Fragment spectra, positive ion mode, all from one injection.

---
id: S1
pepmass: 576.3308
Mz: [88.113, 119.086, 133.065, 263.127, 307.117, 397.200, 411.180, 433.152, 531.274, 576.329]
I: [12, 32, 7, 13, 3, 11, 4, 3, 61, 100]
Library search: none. Candidate ion formulas, none certain: C35H46NO6+ (score 0.09, explains 94%). Losses from the precursor: C2H7N to 531.274. Low-mass fragments fit 119.086 C9H11+, 88.113 C5H14N+. tR 2.1 min.

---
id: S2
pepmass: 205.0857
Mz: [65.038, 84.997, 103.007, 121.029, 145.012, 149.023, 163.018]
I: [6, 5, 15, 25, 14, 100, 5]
Likely Monobutyl phthalate, CCCCOC(=O)c1ccccc1C(=O)O or a close isomer (C12H14O4, [M+H-H2O]+). Likely class: Benzene and substituted derivatives. tR 2.1 min.
Possible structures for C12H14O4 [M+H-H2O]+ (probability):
  Monobutyl phthalate, CCCCOC(=O)c1ccccc1C(=O)O 39%
  none of these 61%

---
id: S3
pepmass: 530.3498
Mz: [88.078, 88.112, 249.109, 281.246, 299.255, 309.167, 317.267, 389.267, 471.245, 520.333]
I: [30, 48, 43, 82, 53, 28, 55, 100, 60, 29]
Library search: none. No formula scored well. Low-mass fragments fit 88.112 C5H14N+. tR 1.3 min.

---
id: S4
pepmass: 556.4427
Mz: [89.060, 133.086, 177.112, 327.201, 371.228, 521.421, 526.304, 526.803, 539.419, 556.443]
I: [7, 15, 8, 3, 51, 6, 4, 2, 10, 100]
Fragment formulas: 371.228 C16H35O9+, 177.112 C8H17O4+, 133.086 C6H13O3+. Likely Octaethylene glycol monododecyl ether, CCCCCCCCCCCCOCCOCCOCCOCCOCCOCCOCCOCCO or a close isomer (C28H58O9, [M+NH4]+). tR 1.6 min.
Possible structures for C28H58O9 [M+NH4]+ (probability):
  Octaethylene glycol monododecyl ether, CCCCCCCCCCCCOCCOCCOCCOCCOCCOCCOCCOCCO 70%
  none of these 30%

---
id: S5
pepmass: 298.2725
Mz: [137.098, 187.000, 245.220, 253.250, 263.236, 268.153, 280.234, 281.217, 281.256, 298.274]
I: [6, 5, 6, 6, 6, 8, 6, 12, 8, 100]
Best ion formula, uncertain: C18H36NO2+. A better scan would help confirm this. tR 1.9 min.

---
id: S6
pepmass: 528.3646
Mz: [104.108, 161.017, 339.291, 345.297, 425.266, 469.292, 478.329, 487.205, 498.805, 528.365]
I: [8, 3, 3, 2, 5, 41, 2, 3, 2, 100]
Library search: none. No formula scored well. Losses from the precursor: C3H9N to 469.292. Low-mass fragments fit 104.108 C5H14NO+. Often a marker: 104.108 (choline); isomers are possible. tR 1.9 min.

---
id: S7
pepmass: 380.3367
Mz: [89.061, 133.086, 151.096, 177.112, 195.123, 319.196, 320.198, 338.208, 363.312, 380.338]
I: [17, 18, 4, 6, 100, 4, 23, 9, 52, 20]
Fragment formulas: 363.312 C20H43O5+, 195.123 C8H19O5+. Likely 3,6,9,12-Tetraoxatetracosan-1-ol, CCCCCCCCCCCCOCCOCCOCCOCCO or a close isomer (C20H42O5, [M+NH4]+). tR 1.8 min.
Possible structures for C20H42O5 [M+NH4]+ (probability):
  3,6,9,12-Tetraoxatetracosan-1-ol, CCCCCCCCCCCCOCCOCCOCCOCCO 78%
  2-[2-[2-[2-(3-methylundecoxy)ethoxy]ethoxy]ethoxy]ethanol, CCCCCCCCC(C)CCOCCOCCOCCOCCO 4%
  none of these 18%

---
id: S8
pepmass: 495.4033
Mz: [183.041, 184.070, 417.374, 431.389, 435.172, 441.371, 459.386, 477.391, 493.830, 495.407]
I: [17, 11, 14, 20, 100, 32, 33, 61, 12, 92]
Best ion formula, uncertain: C30H55O5+. A better scan would help confirm this. tR 2.0 min.

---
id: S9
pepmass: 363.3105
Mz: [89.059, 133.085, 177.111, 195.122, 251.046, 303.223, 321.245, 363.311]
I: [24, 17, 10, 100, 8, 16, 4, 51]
Tentatively 3,6,9,12-Tetraoxatetracosan-1-ol, CCCCCCCCCCCCOCCOCCOCCOCCO or a related isomer (C20H42O5, [M+H]+). tR 1.8 min.
Possible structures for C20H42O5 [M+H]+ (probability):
  3,6,9,12-Tetraoxatetracosan-1-ol, CCCCCCCCCCCCOCCOCCOCCOCCO 48%
  2-[2-[2-(2-dodecan-2-yloxyethoxy)ethoxy]ethoxy]ethanol, CCCCCCCCCCC(C)OCCOCCOCCOCCO 7%
  none of these 45%

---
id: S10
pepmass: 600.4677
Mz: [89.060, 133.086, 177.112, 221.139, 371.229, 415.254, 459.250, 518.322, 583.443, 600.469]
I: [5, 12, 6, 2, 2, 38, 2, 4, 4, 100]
Tentatively Polidocanol, CCCCCCCCCCCCOCCOCCOCCOCCOCCOCCOCCOCCOCCO or a related isomer (C30H62O10, [M+NH4]+). tR 1.5 min.
Possible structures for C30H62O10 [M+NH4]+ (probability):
  Polidocanol, CCCCCCCCCCCCOCCOCCOCCOCCOCCOCCOCCOCCOCCO 65%
  CCCCCCCCCCC(C)OCCOCCOCCOCCOCCOCCOCCOCCOCCO (in silico) 3%
  none of these 32%

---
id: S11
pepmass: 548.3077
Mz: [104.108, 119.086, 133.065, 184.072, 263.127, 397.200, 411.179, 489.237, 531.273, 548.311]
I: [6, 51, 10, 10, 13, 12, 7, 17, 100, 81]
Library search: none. No formula scored well. Low-mass fragments fit 119.086 C9H11+, 104.108 C5H14NO+. tR 2.1 min.

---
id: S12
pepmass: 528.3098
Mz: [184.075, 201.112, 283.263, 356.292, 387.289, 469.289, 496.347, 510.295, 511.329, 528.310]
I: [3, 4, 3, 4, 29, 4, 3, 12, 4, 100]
Best ion formula, uncertain: C27H47NO7P+. Likely class: Glycerophospholipids. tR 1.6 min.

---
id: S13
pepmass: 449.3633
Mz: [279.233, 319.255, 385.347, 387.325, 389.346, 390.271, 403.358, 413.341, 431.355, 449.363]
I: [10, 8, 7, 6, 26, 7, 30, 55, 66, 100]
The ion is C28H49O4+. A better scan would help confirm this. tR 1.9 min.

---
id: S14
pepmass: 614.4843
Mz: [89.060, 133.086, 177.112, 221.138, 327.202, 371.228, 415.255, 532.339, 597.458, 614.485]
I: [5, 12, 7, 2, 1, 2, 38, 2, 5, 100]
Fragments: 415.255 C18H39O10+, 133.086 C6H13O3+. C31H68NO10+; most likely C31H64O10 as [M+NH4]+. No structure assigned. tR 2.0 min.
Possible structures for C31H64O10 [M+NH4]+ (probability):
  CCCCCCCCCCCCCOCCOCCOCCOCCOCCOCCOCCOCCOCCO 5%
  CCCCCCCC(CCCCC)OCCOCCOCCOCCOCCOCCOCCOCCOCCO 5%
  CCCCCCCCCCCC(C)OCCOCCOCCOCCOCCOCCOCCOCCOCCO (in silico) 3%
  none of these 87%

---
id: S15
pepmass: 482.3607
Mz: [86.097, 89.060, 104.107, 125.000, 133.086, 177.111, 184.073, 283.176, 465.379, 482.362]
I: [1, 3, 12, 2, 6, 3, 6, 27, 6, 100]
Best ion formula, uncertain: C24H53NO6P+. tR 1.9 min.

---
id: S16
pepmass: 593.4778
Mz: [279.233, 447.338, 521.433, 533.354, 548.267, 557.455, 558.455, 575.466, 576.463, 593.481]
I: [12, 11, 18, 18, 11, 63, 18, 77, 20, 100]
Assigned ions: 575.466 C36H63O5+, 557.455 C36H61O4+. C36H65O6+; most likely C36H64O6 as [M+H]+. No structure assigned. tR 1.9 min.

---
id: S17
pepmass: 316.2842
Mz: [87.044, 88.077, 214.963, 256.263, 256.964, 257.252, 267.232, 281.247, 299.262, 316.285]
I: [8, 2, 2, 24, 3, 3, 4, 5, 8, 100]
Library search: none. No formula scored well. Losses from the precursor: H2O + NH3 to 281.247, C2H4O2 to 256.263. Low-mass fragments fit 87.044 C4H7O2+. tR 2.0 min.

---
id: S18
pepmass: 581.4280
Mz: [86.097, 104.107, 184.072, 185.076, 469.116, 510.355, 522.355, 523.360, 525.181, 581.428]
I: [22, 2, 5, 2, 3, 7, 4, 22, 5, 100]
Assigned ions: 522.355 C26H53NO7P+, 510.355 C25H53NO7P+, 104.107 C5H14NO+, 86.097 C5H12N+. Best ion formula, uncertain: C29H62N2O7P+. tR 1.8 min.

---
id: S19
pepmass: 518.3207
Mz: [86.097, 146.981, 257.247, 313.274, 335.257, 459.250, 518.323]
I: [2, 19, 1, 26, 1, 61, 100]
Main product ions: 459.250 C21H41NaO7P+, 313.274 C19H37O3+. A weak lead: LPC 16:0, C24H50NO7P, [M+Na]+. tR 1.5 min.

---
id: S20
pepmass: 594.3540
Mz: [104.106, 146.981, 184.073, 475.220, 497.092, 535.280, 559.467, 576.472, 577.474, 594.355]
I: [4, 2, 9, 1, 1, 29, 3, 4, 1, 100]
Fragments: 535.280 C27H45NaO7P+, 146.981 C2H5NaO4P+, 104.106 C5H14NO+. Likely the lipid LPC 22:4 (C30H54NO7P, [M+Na]+). tR 1.9 min.

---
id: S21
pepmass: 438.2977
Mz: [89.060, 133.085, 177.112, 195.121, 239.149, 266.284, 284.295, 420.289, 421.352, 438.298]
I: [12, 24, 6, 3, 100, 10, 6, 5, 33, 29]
Best ion formula, uncertain: C21H45NO6P+. tR 2.0 min.

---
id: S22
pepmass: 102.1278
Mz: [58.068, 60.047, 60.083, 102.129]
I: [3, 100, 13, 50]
Best ion formula, uncertain: C6H16N+. Much of the strong signal is not assigned to this ion. tR 2.1 min.

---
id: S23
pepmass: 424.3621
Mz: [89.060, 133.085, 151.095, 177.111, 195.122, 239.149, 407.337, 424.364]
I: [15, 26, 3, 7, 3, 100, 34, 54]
Likely Laureth-5, CCCCCCCCCCCCOCCOCCOCCOCCOCCO or a close isomer (C22H46O6, [M+NH4]+). tR 1.7 min.
Possible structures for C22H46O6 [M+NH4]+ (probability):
  Laureth-5, CCCCCCCCCCCCOCCOCCOCCOCCOCCO 78%
  CCCCCCCCCCC(C)OCCOCCOCCOCCOCCO 4%
  none of these 18%

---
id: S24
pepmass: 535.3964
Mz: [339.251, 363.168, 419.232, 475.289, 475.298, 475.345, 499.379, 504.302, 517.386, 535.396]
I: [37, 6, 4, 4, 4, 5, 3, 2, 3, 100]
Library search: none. Candidate ion formulas, none certain: C27H55N2O8+ (score 0.31, explains 35%). tR 1.3 min.

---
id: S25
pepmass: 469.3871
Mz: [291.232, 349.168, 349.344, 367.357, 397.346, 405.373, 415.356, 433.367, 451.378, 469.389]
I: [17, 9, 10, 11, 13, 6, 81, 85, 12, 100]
Assigned ions: 433.367 C28H49O3+, 415.356 C28H47O2+. C28H53O5+; most likely C28H52O5 as [M+H]+. No structure assigned. tR 1.5 min.

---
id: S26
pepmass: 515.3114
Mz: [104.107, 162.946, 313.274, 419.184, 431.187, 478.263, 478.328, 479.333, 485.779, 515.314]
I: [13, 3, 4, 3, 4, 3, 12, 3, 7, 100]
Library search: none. No formula scored well. Low-mass fragments fit 104.107 C5H14NO+. Often a marker: 104.107 (choline); isomers are possible. tR 1.6 min.

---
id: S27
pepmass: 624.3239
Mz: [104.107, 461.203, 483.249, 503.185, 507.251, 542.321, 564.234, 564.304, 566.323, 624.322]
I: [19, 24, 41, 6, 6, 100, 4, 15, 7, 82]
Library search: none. No formula scored well. Losses from the precursor: C2H4O2 to 564.304. Low-mass fragments fit 104.107 C5H14NO+. Often a marker: 104.107 (choline); isomers are possible. tR 1.3 min.

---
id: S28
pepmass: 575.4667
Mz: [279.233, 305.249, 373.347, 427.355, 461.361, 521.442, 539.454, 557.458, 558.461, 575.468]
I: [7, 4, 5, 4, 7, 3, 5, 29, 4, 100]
Best ion formula, uncertain: C36H63O5+. tR 1.7 min.

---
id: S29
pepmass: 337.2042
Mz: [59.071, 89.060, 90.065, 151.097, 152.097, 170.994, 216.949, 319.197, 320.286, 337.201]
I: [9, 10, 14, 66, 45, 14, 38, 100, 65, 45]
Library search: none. No formula scored well. Low-mass fragments fit 89.060 C4H9O2+. tR 1.9 min.

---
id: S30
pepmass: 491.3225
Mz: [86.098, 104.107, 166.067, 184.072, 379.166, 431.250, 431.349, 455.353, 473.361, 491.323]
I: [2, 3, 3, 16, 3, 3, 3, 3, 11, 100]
A weak lead: SM 19:2;O2, C24H47N2O6P, [M+H]+. tR 1.3 min.

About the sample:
Preparation in this study: Serum lipid extraction.
Run type: pooled QC
Method: LC-QTOF positive mode
Title: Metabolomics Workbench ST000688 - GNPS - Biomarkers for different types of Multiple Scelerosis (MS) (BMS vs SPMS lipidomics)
Keywords: Metabolomics Workbench, ST000688, MS analysis
Accession: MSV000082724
